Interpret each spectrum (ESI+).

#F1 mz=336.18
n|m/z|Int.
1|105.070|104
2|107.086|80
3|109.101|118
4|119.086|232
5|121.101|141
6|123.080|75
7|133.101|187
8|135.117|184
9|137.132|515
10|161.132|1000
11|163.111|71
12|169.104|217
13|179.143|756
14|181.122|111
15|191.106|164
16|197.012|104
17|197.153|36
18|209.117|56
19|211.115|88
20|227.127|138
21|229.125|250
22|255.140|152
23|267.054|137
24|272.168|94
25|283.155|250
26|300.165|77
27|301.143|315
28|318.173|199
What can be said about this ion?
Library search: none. No confident formula. Small ions: 161.132 C12H17+, 137.132 C10H17+, 135.117 C10H15+, 133.101 C10H13+, 123.080 C8H11O+, 119.086 C9H11+, 109.101 C8H13+, 107.086 C8H11+, 105.070 C8H9+. Retention 2.9 min.

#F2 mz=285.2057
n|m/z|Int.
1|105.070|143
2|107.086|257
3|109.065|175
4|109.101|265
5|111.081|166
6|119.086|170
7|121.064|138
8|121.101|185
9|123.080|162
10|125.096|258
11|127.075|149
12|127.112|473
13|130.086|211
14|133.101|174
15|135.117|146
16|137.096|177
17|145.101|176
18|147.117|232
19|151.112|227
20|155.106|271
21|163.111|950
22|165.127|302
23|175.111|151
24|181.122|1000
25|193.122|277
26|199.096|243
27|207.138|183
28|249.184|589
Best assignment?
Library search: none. No confident formula. Small ions: 165.127 C11H17O+, 155.106 C9H15O2+, 151.112 C10H15O+, 137.096 C9H13O+, 135.117 C10H15+, 127.112 C8H15O+, 127.075 C7H11O2+, 125.096 C8H13O+, 123.080 C8H11O+, 111.081 C7H11O+, 109.101 C8H13+, 109.065 C7H9O+, 107.086 C8H11+. Retention 2.9 min.

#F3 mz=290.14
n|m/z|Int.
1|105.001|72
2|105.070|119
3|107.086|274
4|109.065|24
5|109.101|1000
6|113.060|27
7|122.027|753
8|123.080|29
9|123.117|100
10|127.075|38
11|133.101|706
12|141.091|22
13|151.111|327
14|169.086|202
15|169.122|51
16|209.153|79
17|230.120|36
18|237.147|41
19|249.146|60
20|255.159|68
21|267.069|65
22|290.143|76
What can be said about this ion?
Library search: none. No confident formula. Small ions: 151.111 C10H15O+, 133.101 C10H13+, 123.117 C9H15+, 109.101 C8H13+, 107.086 C8H11+, 105.070 C8H9+. Retention 2.9 min.

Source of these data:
Organisms in the study include: Homo sapiens, Felis catus
MS platform: qExactive
This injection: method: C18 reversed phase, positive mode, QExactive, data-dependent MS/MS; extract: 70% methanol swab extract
Study: Fermentation Festival Samples GNPS
Repository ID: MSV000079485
